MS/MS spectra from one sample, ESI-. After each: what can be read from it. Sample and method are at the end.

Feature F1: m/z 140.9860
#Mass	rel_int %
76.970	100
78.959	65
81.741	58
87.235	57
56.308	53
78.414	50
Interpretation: Likely inorganic or metal-containing ion. A better scan would help confirm this. Confidence 0.78. RT 734 s. Energy setting: 35.

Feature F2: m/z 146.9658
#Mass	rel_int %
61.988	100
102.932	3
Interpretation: Likely inorganic or metal-containing ion. A better scan would help confirm this. Confidence 0.78. RT 735 s. Energy setting: 35.

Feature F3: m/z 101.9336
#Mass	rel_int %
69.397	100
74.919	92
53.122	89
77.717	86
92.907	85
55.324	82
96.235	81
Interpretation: Likely inorganic or metal-containing ion. A better scan would help confirm this. Confidence 0.78. RT 735 s. Energy setting: 35.

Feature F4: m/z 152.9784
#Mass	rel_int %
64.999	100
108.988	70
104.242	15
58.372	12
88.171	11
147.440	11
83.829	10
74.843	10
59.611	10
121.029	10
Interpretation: Likely inorganic or metal-containing ion. A better scan would help confirm this. Confidence 0.78. RT 736 s. Energy setting: 35.

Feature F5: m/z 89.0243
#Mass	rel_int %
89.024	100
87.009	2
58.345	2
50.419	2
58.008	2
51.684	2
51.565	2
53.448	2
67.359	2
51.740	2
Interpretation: Ion formula C3H5O3-; adduct and structure open. A better scan would help confirm this. RT 737 s. Energy setting: 35.

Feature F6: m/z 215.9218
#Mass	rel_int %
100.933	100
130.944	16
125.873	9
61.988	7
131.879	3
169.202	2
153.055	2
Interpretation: Likely inorganic or metal-containing ion. Confidence 0.80. RT 737 s. Energy setting: 35.

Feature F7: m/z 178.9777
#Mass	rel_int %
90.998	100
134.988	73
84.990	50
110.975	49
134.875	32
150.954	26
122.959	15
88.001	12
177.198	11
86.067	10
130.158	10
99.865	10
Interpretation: Likely inorganic or metal-containing ion. Confidence 0.80. RT 738 s. Energy setting: 35.

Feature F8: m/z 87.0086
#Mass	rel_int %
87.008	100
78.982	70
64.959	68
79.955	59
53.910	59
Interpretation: Likely inorganic or metal-containing ion. Confidence 0.65. RT 739 s. Energy setting: 35.

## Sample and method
Organism or sample type: Homo sapiens
Instrument: Thermo Fusion Tribrid Orbitrap
Preparation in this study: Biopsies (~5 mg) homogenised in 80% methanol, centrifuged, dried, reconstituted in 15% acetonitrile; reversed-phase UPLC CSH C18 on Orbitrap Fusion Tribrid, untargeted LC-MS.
Run details: treatment: none (non-IBD control); clinical group: non-IBD control; material: colon biopsy; sample source: Biopsy; chromatography: Reversed phase; ACQUITY UPLC CSH C18 (100 x 1 mm, 1.7 um)
Title: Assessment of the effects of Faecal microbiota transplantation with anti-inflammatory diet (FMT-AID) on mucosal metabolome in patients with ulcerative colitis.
